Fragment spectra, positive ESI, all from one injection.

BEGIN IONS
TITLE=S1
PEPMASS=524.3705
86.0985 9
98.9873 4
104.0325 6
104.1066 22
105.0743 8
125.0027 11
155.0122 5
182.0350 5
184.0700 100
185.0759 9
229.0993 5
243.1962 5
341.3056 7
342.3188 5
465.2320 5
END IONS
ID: Ion formula C26H55NO7P+; adduct and structure open. This scan alone may not settle the call. It comes off at 503 s.

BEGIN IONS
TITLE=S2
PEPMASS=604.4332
104.1085 22
109.1079 6
120.9582 6
141.1203 7
148.0872 6
159.1159 7 C12H15+
161.0925 6
165.0848 6
184.0165 7 C7H7NO3P+
184.0725 100 C5H15NO4P+
187.1323 6 C10H19O3+
257.8871 5
291.1870 5
398.3566 6
586.4445 6
604.4378 13 C32H63NO7P+ precursor
END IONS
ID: Probably PC O-24:2, C32H62NO7P, as [M+H]+. Confidence 0.80. It comes off at 514 s.

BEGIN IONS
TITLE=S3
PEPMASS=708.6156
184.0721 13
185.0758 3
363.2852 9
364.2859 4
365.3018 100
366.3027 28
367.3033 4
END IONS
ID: Ion formula probably C42H84NaO6+. What was isolated is the M+1 isotope of that ion. Confidence 0.76. It comes off at 519 s.

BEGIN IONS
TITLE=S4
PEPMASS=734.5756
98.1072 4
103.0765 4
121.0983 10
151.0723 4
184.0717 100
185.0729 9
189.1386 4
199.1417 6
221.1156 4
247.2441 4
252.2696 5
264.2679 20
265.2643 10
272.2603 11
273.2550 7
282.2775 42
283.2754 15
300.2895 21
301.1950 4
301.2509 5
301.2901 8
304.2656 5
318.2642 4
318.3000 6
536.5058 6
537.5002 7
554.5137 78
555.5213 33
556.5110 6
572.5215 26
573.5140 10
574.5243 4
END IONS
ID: Mass differences fit C6H10O5 to 572.5215, C6H12O6 to 554.5137. It comes off at 581 s.

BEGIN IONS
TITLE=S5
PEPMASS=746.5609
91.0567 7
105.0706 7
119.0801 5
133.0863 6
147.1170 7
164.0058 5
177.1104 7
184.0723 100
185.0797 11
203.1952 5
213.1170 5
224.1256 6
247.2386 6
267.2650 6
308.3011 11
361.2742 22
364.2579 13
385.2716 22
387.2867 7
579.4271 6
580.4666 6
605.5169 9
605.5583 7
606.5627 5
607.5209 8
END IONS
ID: By mass alone: 147.1170 C11H15+, 105.0706 C8H9+. It comes off at 583 s.

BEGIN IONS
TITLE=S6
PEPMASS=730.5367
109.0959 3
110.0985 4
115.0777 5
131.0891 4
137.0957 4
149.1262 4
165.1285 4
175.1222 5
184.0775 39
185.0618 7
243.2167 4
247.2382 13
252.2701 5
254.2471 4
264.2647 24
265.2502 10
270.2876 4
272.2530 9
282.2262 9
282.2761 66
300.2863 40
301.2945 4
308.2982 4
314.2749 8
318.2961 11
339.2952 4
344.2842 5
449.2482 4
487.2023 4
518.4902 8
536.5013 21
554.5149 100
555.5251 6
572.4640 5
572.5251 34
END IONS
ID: Ion formula C40H77NO8P+; adduct and structure open. This scan alone may not settle the call. Much of the strong signal is not assigned to this ion. It comes off at 587 s.

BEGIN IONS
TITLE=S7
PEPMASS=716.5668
119.0896 2
121.0992 2
141.1014 3
161.1274 2
184.0307 2
184.0732 9
184.9056 2
186.0843 2
191.0243 2
247.2437 4
252.2681 23 C17H34N+
253.2718 8
256.2627 2
264.2077 2
264.2664 100 C18H34N+
265.2686 22
272.2634 6
282.2765 17
283.2807 5
292.1095 2
300.3068 3
391.3430 2
506.4930 9 C33H64NO2+
507.4907 2
508.4930 2
518.4343 2
518.4933 24 C34H64NO2+
519.4938 9
520.5012 5
536.5093 8
538.5168 3
539.5258 4
556.5365 3
679.4894 2
679.5434 2
701.5631 2
END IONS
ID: Tentatively the lipid HexCer 34:1;O3 (C40H77NO9, [M+H]+). Confidence 0.69. It comes off at 609 s.

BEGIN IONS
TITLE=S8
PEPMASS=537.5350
191.1818 2
252.2783 4
254.2403 4
264.2683 9 C18H34N+
265.2523 2
274.8008 2
281.2926 22
282.2775 100 C18H36NO+
283.2834 21
284.2792 4
299.3081 18
534.3698 2
537.5277 3
END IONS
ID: [M+H]+ of C34H68N2O2; a weak lead is N-[2-(hexadecanoylamino)ethyl]hexadecanamide, CCCCCCCCCCCCCCCC(=O)NCCNC(=O)CCCCCCCCCCCCCCC or something close to it. Class: Fatty Acyls. This scan alone may not settle the call. Confidence 0.59. It comes off at 611 s.
Structure candidates for C34H68N2O2 [M+H]+, most likely first: N-[2-(hexadecanoylamino)ethyl]hexadecanamide, CCCCCCCCCCCCCCCC(=O)NCCNC(=O)CCCCCCCCCCCCCCC, p=59%; none of these, p=41%

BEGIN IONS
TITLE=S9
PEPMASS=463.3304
223.0806 2
225.0722 2
235.0860 3
236.0648 3
239.0830 10 C14H11N2O2+
240.0861 5
251.0808 100 C15H11N2O2+
252.0845 17
253.0860 2
262.0804 2
264.1014 2
294.1334 5
305.1400 4
322.1522 2
322.1757 2
334.1784 3
350.2020 12
351.2055 20 C22H27N2O2+
352.2111 7
363.2010 4
364.2109 2
463.3330 4 C30H43N2O2+ precursor
END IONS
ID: [M+H]+ of C30H42N2O2; a weak lead is 1,4-bis(octylamino)anthracene-9,10-dione, CCCCCCCCNc1ccc(NCCCCCCCC)c2c1C(=O)c1ccccc1C2=O or something close to it. Class: Anthracenes. This scan alone may not settle the call. Confidence 0.52. It comes off at 633 s.
Structure candidates for C30H42N2O2 [M+H]+, most likely first: 1,4-bis(2-ethylhexylamino)anthracene-9,10-dione, CCCCC(CC)CNc1ccc(NCC(CC)CCCC)c2c1C(=O)c1ccccc1C2=O, p=30%; 1,4-bis(octylamino)anthracene-9,10-dione, CCCCCCCCNc1ccc(NCCCCCCCC)c2c1C(=O)c1ccccc1C2=O, p=14%; none of these, p=56%

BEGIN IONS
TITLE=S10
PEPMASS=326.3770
184.1740 4
184.2078 16
186.2215 100 C12H28N+
326.3793 87 C22H48N+ precursor
END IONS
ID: Likely Didecyl-dimethylammonium, CCCCCCCCCC[N+](C)(C)CCCCCCCCCC or a close isomer (C22H48N, [M]+). Class: Organonitrogen compounds. Confidence 0.73. It comes off at 686 s.
Structure candidates for C22H48N [M]+, most likely first: Didecyl-dimethylammonium, CCCCCCCCCC[N+](C)(C)CCCCCCCCCC, p=73%; none of these, p=27%

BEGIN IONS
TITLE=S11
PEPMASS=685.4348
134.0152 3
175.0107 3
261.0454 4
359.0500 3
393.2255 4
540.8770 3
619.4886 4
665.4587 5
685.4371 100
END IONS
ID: Ion formula probably C42H63NaO4P+. This ion alone may not settle the call. It comes off at 692 s.

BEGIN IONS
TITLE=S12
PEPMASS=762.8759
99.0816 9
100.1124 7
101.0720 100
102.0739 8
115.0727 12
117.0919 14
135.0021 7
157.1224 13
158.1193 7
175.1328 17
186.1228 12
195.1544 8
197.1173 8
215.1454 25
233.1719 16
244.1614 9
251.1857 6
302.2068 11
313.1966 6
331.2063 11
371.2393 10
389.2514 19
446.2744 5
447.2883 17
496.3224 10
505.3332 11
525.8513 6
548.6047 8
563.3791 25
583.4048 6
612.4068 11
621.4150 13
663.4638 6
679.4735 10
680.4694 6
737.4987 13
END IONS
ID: By mass alone: 117.0919 C6H13O2+, 101.0720 C4H9N2O+, 100.1124 C6H14N+, 99.0816 C6H11O+. It comes off at 693 s.

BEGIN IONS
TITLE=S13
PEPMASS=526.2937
57.9912 7 CNO2+
79.0570 7
79.0719 6
81.0757 6
91.0525 10
93.0725 16
105.0704 22 C8H9+
107.0856 12 C8H11+
120.9654 18
122.1035 6
123.1189 9
131.0854 17 C10H11+
133.0984 7
135.1105 5
143.0856 5 C11H11+
145.1011 15 C11H13+
147.1188 10
149.0963 7 C10H13O+
155.0809 12
161.1319 7 C12H17+
164.0079 17
169.1022 8 C13H13+
171.1198 11
173.0230 5
184.0754 19 C12H10NO+
184.8911 7
195.0051 7 C5H8O6P+
216.1841 6
361.2743 25 C23H37O3+
365.1026 13
383.2411 8
385.2747 100 C25H37O3+
386.2238 8
386.2817 36 C21H41NO3P+
387.2820 5
482.2217 5
END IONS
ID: Ion formula probably C27H45NO7P+. Class: Glycerophospholipids. Confidence 0.78. It comes off at 794 s.

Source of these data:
Source: Mus musculus
MS platform: maXis
Preparation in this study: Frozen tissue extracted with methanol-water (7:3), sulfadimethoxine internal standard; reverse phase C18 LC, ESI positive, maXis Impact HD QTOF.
Sample: background: antibiotic treated (ampicillin, vancomycin, neomycin, metronidazole); method: C18 reverse phase, ESI positive, maXis Impact HD; health: healthy; extract: methanol-water (7:3); treatment: vehicle gavage; material: caecum
Title: Antibiotic Mice All Tissue
